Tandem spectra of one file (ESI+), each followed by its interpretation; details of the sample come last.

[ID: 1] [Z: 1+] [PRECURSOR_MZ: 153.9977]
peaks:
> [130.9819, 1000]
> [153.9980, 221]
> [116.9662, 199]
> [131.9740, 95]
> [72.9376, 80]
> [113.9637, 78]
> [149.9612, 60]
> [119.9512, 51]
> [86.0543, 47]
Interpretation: Reads as inorganic or metal-containing ion. Confidence 0.80. RT = 26 s Collision energy 30.

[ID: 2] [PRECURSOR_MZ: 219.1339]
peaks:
> [84.0810, 1000] "C5H10N+"
> [81.0338, 547] "C5H5O+"
> [129.1021, 172] "C6H13N2O+ loss of C3H6O3"
> [82.0653, 158] "C5H8N+"
> [130.0864, 150] "C6H12NO2+ loss of C3H7NO2"
> [110.0602, 141] "C6H8NO+"
> [111.0442, 132] "C6H7O2+"
> [110.0715, 125]
> [147.1124, 89] "C6H15N2O2+ loss of C3H4O2"
> [128.0708, 73] "C6H10NO2+ loss of C3H9NO2"
> [84.9601, 73]
> [190.9889, 71]
> [70.0657, 70] "C4H8N+"
> [95.0493, 63] "C6H7O+"
> [85.0289, 62] "C4H5O2+"
> [85.0847, 60]
> [101.1075, 59] "C5H13N2+"
> [148.0885, 55]
Interpretation: Best ion formula, uncertain: C9H19N2O4+. Class: Carboxylic acids and derivatives. Confidence 0.88. RT = 37 s Collision energy 30.

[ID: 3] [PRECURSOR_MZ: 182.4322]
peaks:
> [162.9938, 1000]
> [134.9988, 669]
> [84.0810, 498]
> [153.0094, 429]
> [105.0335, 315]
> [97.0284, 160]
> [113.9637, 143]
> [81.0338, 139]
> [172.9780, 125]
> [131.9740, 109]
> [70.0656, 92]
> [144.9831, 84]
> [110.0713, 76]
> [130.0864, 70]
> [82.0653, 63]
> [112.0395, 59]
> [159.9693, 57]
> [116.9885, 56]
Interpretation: Unassigned. The spectrum may be mixed. RT = 38 s Collision energy 30.

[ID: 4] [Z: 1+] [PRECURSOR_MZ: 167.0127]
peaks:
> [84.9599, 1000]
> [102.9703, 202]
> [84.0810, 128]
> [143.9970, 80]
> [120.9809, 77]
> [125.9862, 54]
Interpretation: Reads as inorganic or metal-containing ion. Confidence 0.80. RT = 41 s Collision energy 30.

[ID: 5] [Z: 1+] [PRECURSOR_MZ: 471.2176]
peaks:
> [471.2188, 1000] "C18H35N2O12+ (precursor)"
> [453.2084, 835] "C18H33N2O11+ loss of H2O"
> [84.0811, 772] "C5H10N+"
> [435.1981, 725] "C18H31N2O10+ loss of 2 H2O"
> [130.0864, 481] "C6H12NO2+"
> [225.1238, 308] "C11H17N2O3+"
> [128.0707, 279] "C6H10NO2+"
> [417.1870, 149] "C18H29N2O9+ loss of 3 H2O"
> [274.1521, 99]
> [357.1657, 86] "C16H25N2O7+"
> [81.0339, 84] "C5H5O+"
> [288.1075, 82]
> [454.2113, 81]
> [436.2014, 75]
> [111.0442, 74] "C6H7O2+"
> [273.1445, 74] "C12H21N2O5+"
> [333.1646, 73] "C14H25N2O7+"
> [110.0603, 64] "C6H8NO+"
Interpretation: [M+H]+ of C18H34N2O12; a weak lead is O=C(O)C(CCCCNCC(=O)C(O)C(O)C(O)CO)NCC(=O)C(O)C(O)C(O)CO or something close to it. Confidence 0.50. RT = 43 s Collision energy 30.
Ranked candidates for C18H34N2O12 [M+H]+: O=C(O)C(CCCCNCC(=O)C(O)C(O)C(O)CO)NCC(=O)C(O)C(O)C(O)CO 18% | NC(CCCCNCC1(O)OCC(O)C(OC2OC(CO)C(O)C(O)C2O)C1O)C(=O)O 12% | NC(CCCCNCC(=O)C(O)C(OC1OC(CO)C(O)C(O)C1O)C(O)CO)C(=O)O 8% | something else 62%

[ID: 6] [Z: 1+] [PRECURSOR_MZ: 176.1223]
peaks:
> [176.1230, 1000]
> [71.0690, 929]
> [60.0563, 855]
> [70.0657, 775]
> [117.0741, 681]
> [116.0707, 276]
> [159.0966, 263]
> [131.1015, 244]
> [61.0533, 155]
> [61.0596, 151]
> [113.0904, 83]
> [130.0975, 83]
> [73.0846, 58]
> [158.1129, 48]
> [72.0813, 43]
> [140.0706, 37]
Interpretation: Composition C6H15N4O2+; not identified further. The selected precursor is its M+1 isotope peak. RT = 44 s Collision energy 30.

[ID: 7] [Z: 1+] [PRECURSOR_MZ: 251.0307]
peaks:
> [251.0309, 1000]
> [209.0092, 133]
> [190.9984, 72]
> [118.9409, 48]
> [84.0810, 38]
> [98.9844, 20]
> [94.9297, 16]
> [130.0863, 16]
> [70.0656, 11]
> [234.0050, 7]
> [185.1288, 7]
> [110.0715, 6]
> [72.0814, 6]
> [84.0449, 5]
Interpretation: Unassigned. RT = 44 s Collision energy 30.

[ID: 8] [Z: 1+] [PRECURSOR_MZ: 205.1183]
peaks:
> [84.0810, 1000] "C5H10N+"
> [130.0863, 498] "C6H12NO2+ loss of C2H5NO2"
> [142.0863, 139] "C7H12NO2+ loss of CH5NO2"
> [205.1185, 111] "C8H17N2O4+ (precursor)"
Interpretation: Likely CML - carboxymethyl lysine, NC(CCCCNCC(=O)O)C(=O)O (C8H16N2O4, [M+H]+). Class: Carboxylic acids and derivatives. Confidence 0.73. RT = 45 s Collision energy 30.
Ranked candidates for C8H16N2O4 [M+H]+: CML - carboxymethyl lysine, NC(CCCCNCC(=O)O)C(=O)O 73% | N-(1-Carboxymethyl)-lysine, NCCCCC(NCC(=O)O)C(=O)O 5% | something else 22%

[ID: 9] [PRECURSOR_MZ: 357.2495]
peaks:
> [357.2497, 1000] "C17H33N4O4+ (precursor)"
> [84.0810, 209] "C5H10N+"
> [70.0656, 158] "C4H8N+"
> [72.0813, 157] "C4H10N+"
> [142.0863, 117] "C7H12NO2+"
> [229.1548, 116] "C11H21N2O3+"
> [124.0757, 80] "C7H10NO+"
> [152.0707, 36] "C8H10NO2+"
> [242.1499, 28] "C11H20N3O3+"
> [170.0813, 26] "C8H12NO3+"
> [298.1763, 23] "C14H24N3O4+ loss of C3H9N"
> [129.1021, 22] "C6H13N2O+"
> [179.1178, 22] "C10H15N2O+"
> [207.1130, 21]
> [101.1073, 21] "C5H13N2+"
> [60.0814, 20] "C3H10N+"
> [168.0893, 16]
> [58.0658, 13] "C3H8N+"
Interpretation: Ion C17H33N4O4+, likely [M+H]+ of C17H32N4O4; structure open. This spectrum alone may not be enough to confirm it. Confidence 0.70. RT = 45 s Collision energy 30.

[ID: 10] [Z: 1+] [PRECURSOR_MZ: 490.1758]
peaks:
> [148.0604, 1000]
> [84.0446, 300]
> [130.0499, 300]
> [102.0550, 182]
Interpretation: Likely magnesium adduct ion: MgC17H30N4O11+. Confidence 0.56. RT = 48 s Collision energy 30.

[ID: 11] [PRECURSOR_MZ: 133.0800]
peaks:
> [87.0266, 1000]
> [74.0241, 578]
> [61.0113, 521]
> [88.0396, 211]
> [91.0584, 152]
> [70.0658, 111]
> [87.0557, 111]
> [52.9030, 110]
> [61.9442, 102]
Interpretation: Composition C4H10N3O2+; not identified further. The selected precursor is its M+1 isotope peak. The spectrum may be mixed. RT = 50 s Collision energy 30.

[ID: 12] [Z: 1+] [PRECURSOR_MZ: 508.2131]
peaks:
> [70.0656, 1000] "C4H8N+"
> [245.1132, 708] "C10H17N2O5+"
> [508.2132, 613] "C20H34N3O12+ (precursor)"
> [424.1711, 563] "C19H26N3O8+ loss of CH8O4"
> [490.2028, 450] "C20H32N3O11+ loss of H2O"
> [380.1450, 236] "C17H22N3O7+"
> [454.1818, 234] "C20H28N3O9+ loss of 3 H2O"
> [205.0973, 177] "C11H13N2O2+"
> [279.1338, 162] "C14H19N2O4+"
> [249.1236, 139] "C13H17N2O3+"
> [200.0916, 127] "C9H14NO4+"
> [472.1912, 109] "C20H30N3O10+ loss of 2 H2O"
> [152.0707, 102] "C8H10NO2+"
> [86.0602, 95] "C4H8NO+"
> [218.1024, 88] "C9H16NO5+"
> [81.0337, 87] "C5H5O+"
> [97.0284, 87] "C5H5O2+"
> [156.0654, 86] "C7H10NO3+"
Interpretation: Ion C20H34N3O12+, likely [M+H]+ of C20H33N3O12; structure open. Confidence 0.89. RT = 53 s Collision energy 30.
Ranked candidates for C20H33N3O12 [M+H]+: CC(O)C(NCC(=O)C(O)C(O)C(O)CO)C(=O)N1CCCC1C(=O)NC(CCC(=O)O)C(=O)O (in silico) 13% | something else 87%

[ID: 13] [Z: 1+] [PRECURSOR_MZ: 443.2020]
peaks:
> [359.1606, 1000] "C19H23N2O5+ loss of CH8O4"
> [407.1838, 605]
> [150.0914, 500] "C9H12NO+"
> [72.0813, 326] "C4H10N+"
> [443.2053, 245] "C20H31N2O9+ (precursor)"
> [198.1121, 229] "C10H16NO3+"
> [425.1944, 222]
> [216.1233, 180] "C10H18NO4+"
> [260.0922, 154]
> [389.1722, 127] "C20H25N2O6+ loss of 3 H2O"
> [360.1640, 107]
> [359.1229, 102] "C18H19N2O6+ loss of C2H12O3"
> [86.0966, 96] "C5H12N+"
> [281.1498, 87] "C14H21N2O4+"
> [132.1019, 84] "C6H14NO2+"
> [120.0807, 75] "C8H10N+"
> [136.0757, 74] "C8H10NO+"
> [182.0812, 70] "C9H12NO3+"
Interpretation: Ion C20H31N2O9+, likely [M+H]+ of C20H30N2O9; structure open. Class: Carboxylic acids and derivatives. Confidence 0.82. RT = 55 s Collision energy 30.
Ranked candidates for C20H30N2O9 [M+H]+: CC(C)C(NCC1(O)OCC(O)C(O)C1O)C(=O)NC(Cc1ccc(O)cc1)C(=O)O 10% | CC(C)C(NCC(=O)C(O)C(O)C(O)CO)C(=O)NC(Cc1ccc(O)cc1)C(=O)O (in silico) 6% | something else 84%

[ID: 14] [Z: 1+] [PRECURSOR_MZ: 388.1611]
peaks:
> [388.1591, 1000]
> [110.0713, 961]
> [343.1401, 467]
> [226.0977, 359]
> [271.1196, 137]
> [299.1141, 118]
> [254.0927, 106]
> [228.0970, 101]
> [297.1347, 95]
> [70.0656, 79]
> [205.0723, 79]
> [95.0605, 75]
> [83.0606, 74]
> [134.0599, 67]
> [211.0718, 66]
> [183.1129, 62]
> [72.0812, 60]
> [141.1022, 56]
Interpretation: Candidate ion formulas, none certain: C18H22N5O5+ (score 0.62, explains 97%). Top candidate: [M+H]+ of C18H21N5O5. Under C18H22N5O5+: fragment formulas: 343.1401 C17H19N4O4+, 299.1141 C15H15N4O3+, 297.1347 C16H17N4O2+, 271.1196 C14H15N4O2+, 254.0927 C14H12N3O2+, 228.0970 C9H14N3O4+, 226.0977 C13H12N3O+, 211.0718 C9H11N2O4+, 205.0723 C9H9N4O2+, 183.1129 C9H15N2O2+, 141.1022 C7H13N2O+, 134.0599 C8H8NO+, 110.0713 C5H8N3+, 95.0605 C5H7N2+, 83.0606 C4H7N2+, 72.0812 C4H10N+, 70.0656 C4H8N+. Mass differences fit CH3NO to 343.1401. RT = 55 s Collision energy 30.

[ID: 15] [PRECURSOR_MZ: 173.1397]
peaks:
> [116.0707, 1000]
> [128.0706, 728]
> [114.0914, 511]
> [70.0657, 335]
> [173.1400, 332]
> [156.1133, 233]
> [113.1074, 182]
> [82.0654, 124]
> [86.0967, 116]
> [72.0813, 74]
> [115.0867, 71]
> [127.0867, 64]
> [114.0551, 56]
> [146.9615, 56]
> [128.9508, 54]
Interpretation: Composition C7H17N4O+; not identified further. The spectrum may be mixed. RT = 56 s Collision energy 30.

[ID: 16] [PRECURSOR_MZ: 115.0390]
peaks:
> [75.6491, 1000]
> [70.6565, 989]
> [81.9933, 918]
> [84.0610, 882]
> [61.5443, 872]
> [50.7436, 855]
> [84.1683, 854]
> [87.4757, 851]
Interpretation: Best ion formula, uncertain: C5H7O3+. This ion alone may not settle the call. Much of the strong signal is not assigned to this ion. The spectrum may be mixed. RT = 68 s Collision energy 30.

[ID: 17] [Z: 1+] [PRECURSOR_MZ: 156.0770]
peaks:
> [110.0713, 1000] "C5H8N3+ histidine immonium"
> [156.0774, 204] "C6H10N3O2+ (precursor)"
> [95.0603, 62] "C5H7N2+ loss of CH3NO2"
> [83.0606, 43] "C4H7N2+ (piece *Cc1c[nH]cn1)"
> [111.0553, 43] "C5H7N2O+ loss of CH3NO"
Interpretation: Likely histidine, NC(Cc1c[nH]cn1)C(=O)O (C6H9N3O2, [M+H]+). Class: Carboxylic acids and derivatives. Confidence 0.89. RT = 72 s Collision energy 30.
Ranked candidates for C6H9N3O2 [M+H]+: histidine, NC(Cc1c[nH]cn1)C(=O)O 89% | something else 11%

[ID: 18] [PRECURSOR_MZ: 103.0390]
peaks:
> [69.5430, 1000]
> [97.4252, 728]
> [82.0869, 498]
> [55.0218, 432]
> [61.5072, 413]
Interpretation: Best ion formula, uncertain: C4H7O3+. This ion alone may not settle the call. Much of the strong signal is not assigned to this ion. The spectrum may be mixed. RT = 72 s Collision energy 30.

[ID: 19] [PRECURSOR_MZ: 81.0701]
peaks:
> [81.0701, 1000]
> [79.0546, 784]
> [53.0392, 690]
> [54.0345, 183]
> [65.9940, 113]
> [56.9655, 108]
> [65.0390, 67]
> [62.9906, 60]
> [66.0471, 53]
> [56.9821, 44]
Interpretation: Composition C6H9+; not identified further. May be an in-source fragment. The spectrum may be mixed. RT = 76 s Collision energy 30.

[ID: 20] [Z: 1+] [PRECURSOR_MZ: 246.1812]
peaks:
> [72.0813, 1000] "C4H10N+"
> [86.0966, 615] "C5H12N+"
> [228.1059, 603]
> [84.0809, 511] "C5H10N+"
> [116.0706, 439] "C5H10NO2+"
> [70.0656, 405] "C4H8N+"
> [84.0445, 364] "C4H6NO+"
> [117.0740, 346]
> [113.0345, 280] "C4H5N2O2+"
> [148.0605, 239]
> [114.0380, 217]
> [133.0606, 207] "C4H9N2O3+"
> [71.0690, 146]
> [246.1816, 134] "C11H24N3O3+ (precursor)"
> [85.0479, 129]
> [130.0499, 119] "C5H8NO3+"
> [114.0548, 99] "C5H8NO2+"
> [100.0757, 94] "C5H10NO+"
Interpretation: Ion C11H24N3O3+, likely [M+H]+ of C11H23N3O3; structure open. Class: Carboxylic acids and derivatives. Confidence 0.89. The spectrum may be mixed. RT = 76 s Collision energy 30.
Ranked candidates for C11H23N3O3 [M+H]+: Lysylvaline, CC(C)C(NC(=O)C(N)CCCCN)C(=O)O 6% | Valyllysine, CC(C)C(N)C(=O)NC(CCCCN)C(=O)O 5% | something else 89%

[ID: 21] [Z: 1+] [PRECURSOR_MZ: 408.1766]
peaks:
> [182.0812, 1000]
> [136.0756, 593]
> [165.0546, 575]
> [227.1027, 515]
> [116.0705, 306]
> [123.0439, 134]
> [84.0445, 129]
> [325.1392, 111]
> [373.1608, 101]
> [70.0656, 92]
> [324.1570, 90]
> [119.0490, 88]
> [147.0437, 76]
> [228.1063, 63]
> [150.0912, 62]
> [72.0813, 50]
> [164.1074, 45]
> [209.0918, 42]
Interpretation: Low-mass fragments fit 150.0912 C9H12NO+, 136.0756 C8H10NO+, 123.0439 C7H7O2+, 116.0705 C5H10NO2+, 84.0445 C4H6NO+, 72.0813 C4H10N+, 70.0656 C4H8N+. RT = 82 s Collision energy 30.

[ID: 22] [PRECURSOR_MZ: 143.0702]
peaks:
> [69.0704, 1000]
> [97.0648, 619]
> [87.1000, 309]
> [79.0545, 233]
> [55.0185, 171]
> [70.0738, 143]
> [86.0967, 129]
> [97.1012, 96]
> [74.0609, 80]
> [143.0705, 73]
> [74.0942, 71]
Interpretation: Mass differences fit CH2O2 to 97.0648, C2H2O3 to 69.0704. Low-mass fragments fit 97.0648 C6H9O+, 79.0545 C6H7+, 69.0704 C5H9+, 55.0185 C3H3O+. The spectrum may be mixed. RT = 83 s Collision energy 30.

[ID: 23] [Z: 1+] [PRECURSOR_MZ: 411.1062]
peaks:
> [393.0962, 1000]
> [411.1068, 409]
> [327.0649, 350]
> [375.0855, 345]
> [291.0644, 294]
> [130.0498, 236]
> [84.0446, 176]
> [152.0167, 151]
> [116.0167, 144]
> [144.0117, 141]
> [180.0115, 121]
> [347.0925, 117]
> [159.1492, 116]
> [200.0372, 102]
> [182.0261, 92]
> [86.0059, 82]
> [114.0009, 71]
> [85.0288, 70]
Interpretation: Candidate ion formulas, none certain: C14H23N2O10S+ (score 0.35, explains 92%). Mass differences fit H2O to 393.0962, 2 H2O to 375.0855. Low-mass fragments fit 159.1492 C8H19N2O+, 130.0498 C5H8NO3+, 85.0288 C4H5O2+, 84.0446 C4H6NO+. RT = 83 s Collision energy 30.

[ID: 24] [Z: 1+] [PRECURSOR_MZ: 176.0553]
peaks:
> [130.0498, 1000] "C5H8NO3+ loss of CH2O2"
> [130.1226, 464]
> [70.0656, 241] "C4H8N+"
> [130.0862, 212]
> [88.0395, 209] "C3H6NO2+ loss of C3H4O3"
> [90.0549, 179] "C3H8NO2+ loss of C3H2O3"
> [71.0497, 115] "C4H7O+"
> [88.0758, 106] "C4H10NO+ loss of C2O4"
> [158.0451, 92] "C6H8NO4+ loss of H2O"
> [149.0233, 86]
> [87.0078, 71] "C3H3O3+ loss of C3H7NO2"
> [73.0846, 66]
> [134.0809, 61]
> [72.0813, 50]
> [158.0803, 44]
> [119.0896, 41]
Interpretation: Tentatively Alanine, N-(carboxyacetyl)-, CC(NC(=O)CC(=O)O)C(=O)O (C6H9NO5, [M+H]+). Class: Carboxylic acids and derivatives. Confidence 0.60. RT = 85 s Collision energy 30.
Ranked candidates for C6H9NO5 [M+H]+: Alanine, N-(carboxyacetyl)-, CC(NC(=O)CC(=O)O)C(=O)O 60% | 3-hydroxy-2-(2-oxopropanoylamino)propanoic acid, CC(=O)C(=O)NC(CO)C(=O)O 5% | something else 35%

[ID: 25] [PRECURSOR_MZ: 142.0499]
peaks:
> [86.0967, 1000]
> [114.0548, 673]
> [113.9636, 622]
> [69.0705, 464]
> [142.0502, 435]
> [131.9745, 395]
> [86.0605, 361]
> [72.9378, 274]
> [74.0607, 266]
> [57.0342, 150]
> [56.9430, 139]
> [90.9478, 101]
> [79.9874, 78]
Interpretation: Composition C6H8NO3+; not identified further. May be an in-source fragment. Much of the strong signal is not assigned to this ion. The spectrum may be mixed. RT = 87 s Collision energy 30.

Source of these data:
Instrument: Thermo Scientific Q Exactive Plus
